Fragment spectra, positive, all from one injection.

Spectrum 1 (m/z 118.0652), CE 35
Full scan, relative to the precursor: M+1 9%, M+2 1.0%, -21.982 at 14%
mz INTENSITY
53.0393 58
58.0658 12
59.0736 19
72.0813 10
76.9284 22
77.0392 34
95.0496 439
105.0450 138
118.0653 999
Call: Tentative composition C8H8N+. Observed at 604 s.

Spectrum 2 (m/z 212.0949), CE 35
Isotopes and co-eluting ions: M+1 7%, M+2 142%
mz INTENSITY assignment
58.0659 10 C3H8N+ loss of C4H10O4S
59.0500 8 C3H7O+ loss of C4H11NO3S
72.0815 52 C4H10N+ loss of C3H8O4S
90.0919 101 C4H12NO+ loss of C3H6O3S
123.0112 80 C3H7O3S+ loss of C4H11NO
168.0689 32 C5H14NO3S+ loss of C2H4O
212.0950 999 C7H18NO4S+ (precursor)
Call: Composition C7H18NO4S+; not identified further. Observed at 590 s.
Structure candidates for C7H17NO4S [M+H]+, most likely first: 30% C[N+](C)(CCO)CCCS(=O)(=O)[O-]; 70% none of these

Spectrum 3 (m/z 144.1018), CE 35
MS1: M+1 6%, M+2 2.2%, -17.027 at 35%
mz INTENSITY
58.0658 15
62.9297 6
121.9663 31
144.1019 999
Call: Tentative composition C7H14NO2+. Observed at 579 s.

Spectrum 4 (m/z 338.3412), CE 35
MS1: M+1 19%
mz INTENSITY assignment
55.0550 117 C4H7+
57.0707 227 C4H9+
67.0550 95 C5H7+
69.0706 352 C5H9+
71.0863 172 C5H11+
81.0705 210 C6H9+
83.0862 354 C6H11+
85.1019 91 C6H13+
95.0860 184 C7H11+
97.1017 299 C7H13+
100.0761 92 C5H10NO+
109.1017 100 C8H13+
111.1172 125 C8H15+
121.1014 109 C9H13+
135.1169 112 C10H15+
303.3044 137 C22H39+ loss of H2O + NH3
321.3153 250 C22H41O+ loss of NH3
338.3416 999 C22H44NO+ (precursor)
Call: C22H44NO+; most likely C22H43NO as [M+H]+. No structure assigned. Observed at 586 s.

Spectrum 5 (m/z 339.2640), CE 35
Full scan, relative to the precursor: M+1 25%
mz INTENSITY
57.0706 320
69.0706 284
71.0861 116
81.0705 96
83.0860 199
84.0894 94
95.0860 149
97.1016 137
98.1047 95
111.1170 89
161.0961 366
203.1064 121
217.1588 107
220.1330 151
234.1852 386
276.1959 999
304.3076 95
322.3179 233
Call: Formula candidates: C19H35N2O3+ (score 0.63, explains 55%). If right, neutral C19H34N2O3, [M+H]+. If C19H35N2O3+: assigned ions: 276.1959 C17H26NO2+, 234.1852 C15H24NO+, 161.0961 C11H13O+, 111.1170 C8H15+, 97.1016 C7H13+, 95.0860 C7H11+, 83.0860 C6H11+, 81.0705 C6H9+, 71.0861 C5H11+, 69.0706 C5H9+, 57.0706 C4H9+. Observed at 567 s.

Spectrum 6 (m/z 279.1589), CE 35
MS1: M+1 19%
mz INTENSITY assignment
57.0706 118 C4H9+
72.0085 68
72.1065 73
82.9456 71
87.8809 74
107.9554 71
148.9846 86
149.0233 999 C8H5O3+ loss of C8H18O
182.0726 75
220.1780 155
220.1902 156
226.0585 89
Call: C16H23O4+; most likely C16H22O4 as [M+H]+. No structure assigned. Observed at 598 s.
Structure candidates for C16H22O4 [M+H]+, most likely first: 30% Dibutyl phthalate, CCCCOC(=O)c1ccccc1C(=O)OCCCC; 9% Diisobutyl phthalate, CC(C)COC(=O)c1ccccc1C(=O)OCC(C)C; 7% Octyl hydrogen phthalate, CCCCCCCCOC(=O)c1ccccc1C(=O)O; 6% 2-Methyl butyl propyl phthalate, CCCOC(=O)c1ccccc1C(=O)OCC(C)CC; 5% MEHP, CCCCC(CC)COC(=O)c1ccccc1C(=O)O; 43% none of these

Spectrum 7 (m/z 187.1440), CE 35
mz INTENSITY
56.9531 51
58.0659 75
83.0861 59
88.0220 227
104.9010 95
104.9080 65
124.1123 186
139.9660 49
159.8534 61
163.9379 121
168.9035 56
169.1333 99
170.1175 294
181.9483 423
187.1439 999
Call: Tentative composition C9H19N2O2+. The spectrum may be mixed. Observed at 596 s.

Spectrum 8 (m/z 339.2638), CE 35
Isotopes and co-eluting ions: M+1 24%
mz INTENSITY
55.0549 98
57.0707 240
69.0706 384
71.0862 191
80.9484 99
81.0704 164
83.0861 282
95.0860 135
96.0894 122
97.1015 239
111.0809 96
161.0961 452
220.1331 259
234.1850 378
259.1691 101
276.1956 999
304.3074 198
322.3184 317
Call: Small ions: 111.0809 C7H11O+, 97.1015 C7H13+, 95.0860 C7H11+, 83.0861 C6H11+, 81.0704 C6H9+, 71.0862 C5H11+. Observed at 588 s.

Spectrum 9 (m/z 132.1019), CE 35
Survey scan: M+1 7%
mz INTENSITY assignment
58.0659 38 C3H8N+ dimethyliminium
59.0737 21
60.0815 31 C3H10N+ protonated trimethylamine
73.0291 22 C3H5O2+ loss of C3H9N
132.1019 999 C6H14NO2+ (precursor)
Call: Likely Beta-alanine betaine, C[N+](C)(C)CCC(=O)[O-] or a close isomer (C6H13NO2, [M+H]+). Likely class: Organonitrogen compounds. Observed at 599 s.
Structure candidates for C6H13NO2 [M+H]+, most likely first: 76% Beta-alanine betaine, C[N+](C)(C)CCC(=O)[O-]; 24% none of these

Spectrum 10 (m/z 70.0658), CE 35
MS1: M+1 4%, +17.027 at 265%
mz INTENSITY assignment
53.0394 51 C4H5+ loss of NH3
55.0424 7
68.0502 28
70.0658 999 C4H8N+ (precursor)
Call: Tentative composition C4H8N+. Observed at 605 s.

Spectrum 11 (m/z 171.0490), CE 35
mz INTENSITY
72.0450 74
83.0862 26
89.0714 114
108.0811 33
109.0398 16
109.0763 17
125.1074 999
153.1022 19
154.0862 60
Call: Unknown. The spectrum may be mixed. Observed at 575 s.

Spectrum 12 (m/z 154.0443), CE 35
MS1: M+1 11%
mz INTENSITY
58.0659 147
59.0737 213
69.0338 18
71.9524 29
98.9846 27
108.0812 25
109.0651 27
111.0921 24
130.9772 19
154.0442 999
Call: Small ions: 109.0651 C7H9O+. Observed at 583 s.

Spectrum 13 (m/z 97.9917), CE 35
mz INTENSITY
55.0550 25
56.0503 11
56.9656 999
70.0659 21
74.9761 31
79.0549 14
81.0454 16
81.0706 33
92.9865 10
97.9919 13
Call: Reads as inorganic or metal-containing ion. Observed at 575 s.

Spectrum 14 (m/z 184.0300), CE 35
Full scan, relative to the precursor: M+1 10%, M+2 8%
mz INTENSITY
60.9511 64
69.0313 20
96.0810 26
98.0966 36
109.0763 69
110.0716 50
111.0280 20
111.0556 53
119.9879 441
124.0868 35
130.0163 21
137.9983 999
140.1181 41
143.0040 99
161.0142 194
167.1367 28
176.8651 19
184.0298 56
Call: Small ions: 111.0556 C5H7N2O+. Observed at 599 s.

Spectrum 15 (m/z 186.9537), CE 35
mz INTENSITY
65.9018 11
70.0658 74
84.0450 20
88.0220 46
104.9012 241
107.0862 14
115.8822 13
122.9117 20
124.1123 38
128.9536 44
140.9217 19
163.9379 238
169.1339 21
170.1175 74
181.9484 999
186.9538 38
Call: Reads as inorganic or metal-containing ion. The spectrum may be mixed. Observed at 568 s.

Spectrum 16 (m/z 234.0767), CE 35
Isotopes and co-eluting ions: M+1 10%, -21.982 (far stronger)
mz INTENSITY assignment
56.0650 29
57.0706 52 C4H9+ loss of C3H8NNaO4S
69.0369 33
69.0578 40
112.0737 220 C4H11NNaO+ loss of C3H6O3S
144.9930 913 C3H6NaO3S+ loss of C4H11NO
163.0032 33
178.1223 137
181.7808 29
182.2160 28
186.0188 45
186.1848 36
187.8826 44
193.9850 28
210.8992 41
218.1244 110
218.1376 58
234.0771 999 C7H17NNaO4S+ (precursor)
Call: Tentatively C[N+](C)(CCO)CCCS(=O)(=O)[O-] (C7H17NO4S, [M+Na]+). Observed at 578 s.
Structure candidates for C7H17NO4S [M+Na]+, most likely first: 53% C[N+](C)(CCO)CCCS(=O)(=O)[O-]; 47% none of these

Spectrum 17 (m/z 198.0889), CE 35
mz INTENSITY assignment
60.0816 137 C3H10N+ loss of C3H7O4P
71.0736 24
74.9316 358
83.0861 31 C6H11+ loss of H6NO4P
86.0970 585 C5H12N+ loss of CH5O4P
95.0608 40
113.0001 51 CH6O4P+ loss of C5H11N
115.9577 39
133.9682 156
139.0155 713 C3H8O4P+ loss of C3H9N
146.1358 25
151.9786 245
152.1072 48
156.9837 28
169.9889 24
174.9946 46
184.0734 38 C5H15NO4P+ loss of CH2
198.0890 999 C6H17NO4P+ (precursor)
Call: Composition C6H17NO4P+; not identified further. The spectrum may be mixed. Observed at 585 s.
Structure candidates for C6H16NO4P [M+H]+, most likely first: 24% 2-[hydroxy(methoxy)phosphoryl]oxyethyl-trimethylazanium, COP(=O)([O-])OCC[N+](C)(C)C; 76% none of these

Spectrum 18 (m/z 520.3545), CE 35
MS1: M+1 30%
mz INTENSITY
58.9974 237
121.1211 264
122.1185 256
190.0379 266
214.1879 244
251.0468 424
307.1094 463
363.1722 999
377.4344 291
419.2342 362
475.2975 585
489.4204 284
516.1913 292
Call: Tentative composition C30H51NO4P+. This scan alone may not settle the call. Observed at 577 s.

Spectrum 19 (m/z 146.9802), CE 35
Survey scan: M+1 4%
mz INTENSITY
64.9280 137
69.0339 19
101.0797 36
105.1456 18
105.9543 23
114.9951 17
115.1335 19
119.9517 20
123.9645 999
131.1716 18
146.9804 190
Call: Reads as magnesium adduct ion (MgC2H4N2O2Cl+). Observed at 580 s.

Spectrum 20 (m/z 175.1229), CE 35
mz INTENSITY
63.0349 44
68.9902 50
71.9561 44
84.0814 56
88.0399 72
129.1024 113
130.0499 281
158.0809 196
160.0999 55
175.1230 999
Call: Small ions: 84.0814 C5H10N+. The spectrum may be mixed. Observed at 570 s.

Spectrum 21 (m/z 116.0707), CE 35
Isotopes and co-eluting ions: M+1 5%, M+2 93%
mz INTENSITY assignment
70.0658 999 C4H8N+ loss of CH2O2
72.0815 14
73.0848 11
74.9315 17
116.0708 357 C5H10NO2+ (precursor)
Call: Tentatively Proline, O=C(O)C1CCCN1 (C5H9NO2, [M+H]+). Likely class: Carboxylic acids and derivatives. Observed at 593 s.
Structure candidates for C5H9NO2 [M+H]+, most likely first: 55% Proline, O=C(O)C1CCCN1; 45% none of these

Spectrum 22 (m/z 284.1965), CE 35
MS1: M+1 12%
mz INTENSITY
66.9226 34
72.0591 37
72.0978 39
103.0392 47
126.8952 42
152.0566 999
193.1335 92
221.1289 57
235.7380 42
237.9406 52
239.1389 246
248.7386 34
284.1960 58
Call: Tentative composition C14H26N3O3+. The call may need more than this one scan. Observed at 573 s.

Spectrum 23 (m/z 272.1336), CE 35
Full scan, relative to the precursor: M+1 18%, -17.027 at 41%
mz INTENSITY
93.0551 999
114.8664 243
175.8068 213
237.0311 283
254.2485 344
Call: Composition C9H22NO8+; not identified further. This scan alone may not settle the call. Observed at 595 s.

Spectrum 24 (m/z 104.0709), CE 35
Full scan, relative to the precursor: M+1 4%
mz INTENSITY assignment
55.0177 50 C3H3O+ loss of CH7NO
57.0343 310 C3H5O+ loss of CH5NO
58.0659 342 C3H8N+ loss of CH2O2
60.9925 46
61.9989 48
86.0606 999 C4H8NO+ loss of H2O
104.0710 855 C4H10NO2+ (precursor)
Call: Likely 3-aminoisobutanoic acid, CC(CN)C(=O)O (C4H9NO2, [M+H]+). Observed at 584 s.
Structure candidates for C4H9NO2 [M+H]+, most likely first: 80% 3-aminoisobutanoic acid, CC(CN)C(=O)O; 20% none of these

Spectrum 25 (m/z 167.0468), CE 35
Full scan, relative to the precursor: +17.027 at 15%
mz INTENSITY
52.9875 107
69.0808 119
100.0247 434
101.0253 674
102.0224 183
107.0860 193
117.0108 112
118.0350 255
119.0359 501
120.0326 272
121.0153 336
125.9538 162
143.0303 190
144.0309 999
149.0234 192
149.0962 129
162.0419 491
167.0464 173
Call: Tentative composition C7H12KO2+. This ion alone may not settle the call. Much of the strong signal is not assigned to this ion. Observed at 584 s.

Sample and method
Acquired on: Q Exactive
Material: marine particulate matter on filter
Latitude and longitude as deposited: 48.15 N, 123.01 W
Method: HILIC positive mode DDA
Setting: Puget Sound seawater, 8 m depth, summer
Dose: 90 nM
Time: 6 hours
Treatment: 13C7,15N-labelled homarine
Title: Homarine catabolism: Isotope-tracing metabolomics experiments for cruise RC104
Repository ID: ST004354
